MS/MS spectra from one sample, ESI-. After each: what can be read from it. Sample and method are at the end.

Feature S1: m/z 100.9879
72.9925[100] [C2HO3- (CO lost)]
57.0338[42]
73.9961[4]
73.0289[3]
Annotation: Ion formula probably C3HO4-. This ion alone may not settle the call. The spectrum may be mixed. Retention time: 2.0 min. Energy setting: 40.

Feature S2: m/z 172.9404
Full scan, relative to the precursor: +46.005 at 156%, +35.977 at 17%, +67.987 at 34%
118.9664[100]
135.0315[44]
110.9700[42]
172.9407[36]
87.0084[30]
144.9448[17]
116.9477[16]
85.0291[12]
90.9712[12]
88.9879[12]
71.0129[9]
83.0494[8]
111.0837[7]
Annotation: Likely inorganic or metal-containing ion. A better scan would help confirm this. Retention time: 2.0 min. Energy setting: 40.

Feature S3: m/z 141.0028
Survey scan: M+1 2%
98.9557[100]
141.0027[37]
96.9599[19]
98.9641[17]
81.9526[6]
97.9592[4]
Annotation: Likely inorganic or metal-containing ion. Retention time: 2.0 min. Energy setting: 40.

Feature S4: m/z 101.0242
72.9925[100] [C2HO3- (C2H4 lost)]
57.0338[22] [C3H5O- (CO2 lost)]
73.9961[9]
101.0243[5] [C4H5O3- precursor]
73.0291[2]
Annotation: Ion formula probably C4H5O3-. The spectrum may be mixed. Retention time: 2.0 min. Energy setting: 40.

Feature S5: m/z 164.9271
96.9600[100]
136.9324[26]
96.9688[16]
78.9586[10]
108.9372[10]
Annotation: Likely inorganic or metal-containing ion. The spectrum may be mixed. Retention time: 2.0 min. Energy setting: 40.

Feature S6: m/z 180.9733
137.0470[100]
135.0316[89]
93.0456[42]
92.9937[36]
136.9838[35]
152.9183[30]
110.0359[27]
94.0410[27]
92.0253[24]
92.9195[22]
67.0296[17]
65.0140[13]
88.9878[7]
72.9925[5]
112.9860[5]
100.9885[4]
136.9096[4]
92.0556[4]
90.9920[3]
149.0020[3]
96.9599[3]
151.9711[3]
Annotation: Likely inorganic or metal-containing ion. A better scan would help confirm this. The spectrum may be mixed. Retention time: 2.0 min. Energy setting: 40.

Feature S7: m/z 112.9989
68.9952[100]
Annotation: Ion formula probably C3HN2O3-. A better scan would help confirm this. Some main peaks are unassigned, so the spectrum may be mixed. The spectrum may be mixed. Retention time: 2.0 min. Energy setting: 40.

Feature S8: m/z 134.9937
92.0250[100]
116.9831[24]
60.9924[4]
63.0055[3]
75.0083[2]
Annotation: Ion formula probably C3H3O6-. This ion alone may not settle the call. The spectrum may be mixed. Retention time: 2.0 min. Energy setting: 40.

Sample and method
Organism: Canis lupus familiaris
Instrument: Thermo Q Exactive Orbitrap
Material: serum
Run details: chromatography: Reversed phase; ACE Excel 2 C18-PFP (100 x 2.1mm, 2um)
Title: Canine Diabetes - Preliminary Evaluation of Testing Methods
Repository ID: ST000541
